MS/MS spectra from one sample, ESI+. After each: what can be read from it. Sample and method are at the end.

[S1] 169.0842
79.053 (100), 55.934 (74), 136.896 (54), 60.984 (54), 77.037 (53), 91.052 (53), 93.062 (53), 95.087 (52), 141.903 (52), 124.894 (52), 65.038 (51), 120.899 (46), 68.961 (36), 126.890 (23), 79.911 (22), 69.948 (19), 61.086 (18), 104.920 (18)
Ion C9H13O3+, likely [M+H]+ of C9H12O3; structure open. Some main peaks are unassigned, so the spectrum may be mixed. RT = 68 s

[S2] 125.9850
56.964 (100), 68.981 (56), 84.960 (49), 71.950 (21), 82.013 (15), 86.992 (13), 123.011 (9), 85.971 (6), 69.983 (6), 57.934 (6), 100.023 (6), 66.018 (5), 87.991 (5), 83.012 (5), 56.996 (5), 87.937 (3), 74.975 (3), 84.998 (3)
Reads as magnesium adduct ion (MgC3H4NOS+). Confidence 0.77. RT = 117 s

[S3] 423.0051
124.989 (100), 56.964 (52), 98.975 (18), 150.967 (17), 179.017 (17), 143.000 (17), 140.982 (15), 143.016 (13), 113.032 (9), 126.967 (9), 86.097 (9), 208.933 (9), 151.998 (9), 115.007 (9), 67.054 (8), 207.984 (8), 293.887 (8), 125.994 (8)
Fragments with one fitting formula: 86.097 C5H12N+, 67.054 C5H7+. RT = 130 s

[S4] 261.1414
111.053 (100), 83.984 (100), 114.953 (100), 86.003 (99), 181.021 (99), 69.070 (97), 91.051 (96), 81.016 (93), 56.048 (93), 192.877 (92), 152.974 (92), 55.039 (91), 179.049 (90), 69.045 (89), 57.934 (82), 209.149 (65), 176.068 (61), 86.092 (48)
Tentative composition C11H21N2O5+. A better scan would help confirm this. RT = 156 s

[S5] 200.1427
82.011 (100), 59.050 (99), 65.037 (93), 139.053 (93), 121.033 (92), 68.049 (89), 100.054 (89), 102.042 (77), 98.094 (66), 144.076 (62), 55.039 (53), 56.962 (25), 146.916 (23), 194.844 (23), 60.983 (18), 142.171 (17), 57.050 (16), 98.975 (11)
Fragments with one fitting formula: 68.049 C4H6N+. RT = 173 s

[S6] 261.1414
84.044 (100, C4H6NO+), 86.096 (63, C5H12N+), 56.048 (52, C3H6N+), 91.056 (28), 198.062 (25), 170.071 (25), 96.920 (25), 55.935 (25), 114.948 (25), 85.046 (18), 116.988 (15), 160.079 (13), 155.081 (11, C7H11N2O2+), 113.029 (9), 214.178 (5), 213.883 (5), 146.942 (4), 90.940 (3)
Tentatively gamma-Glutamylleucine, CC(C)CC(NC(=O)CCC(N)C(=O)O)C(=O)O or a related isomer (C11H20N2O5, [M+H]+). Confidence 0.57. RT = 287 s

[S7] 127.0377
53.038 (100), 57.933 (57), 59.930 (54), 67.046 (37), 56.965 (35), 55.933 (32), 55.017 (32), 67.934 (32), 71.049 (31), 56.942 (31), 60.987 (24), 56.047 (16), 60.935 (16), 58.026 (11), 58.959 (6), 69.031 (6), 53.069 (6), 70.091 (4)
Tentative composition C6H7O3+. Some main peaks are unassigned, so the spectrum may be mixed. RT = 315 s

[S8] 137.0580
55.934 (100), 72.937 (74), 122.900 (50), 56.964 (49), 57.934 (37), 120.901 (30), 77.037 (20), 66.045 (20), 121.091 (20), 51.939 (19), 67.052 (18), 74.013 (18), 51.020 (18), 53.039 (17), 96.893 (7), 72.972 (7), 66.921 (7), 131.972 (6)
Mass differences fit C2H4O2 to 77.037. Fragments with one fitting formula: 77.037 C6H5+, 53.039 C4H5+. RT = 335 s

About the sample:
Species: Brachypodium distachyon
Instrument: 6520 Quadrupole Time-of-Flight LC/MS
Sample metadata: strain: Bd21 and SBW25; material: plant growth solution
Project: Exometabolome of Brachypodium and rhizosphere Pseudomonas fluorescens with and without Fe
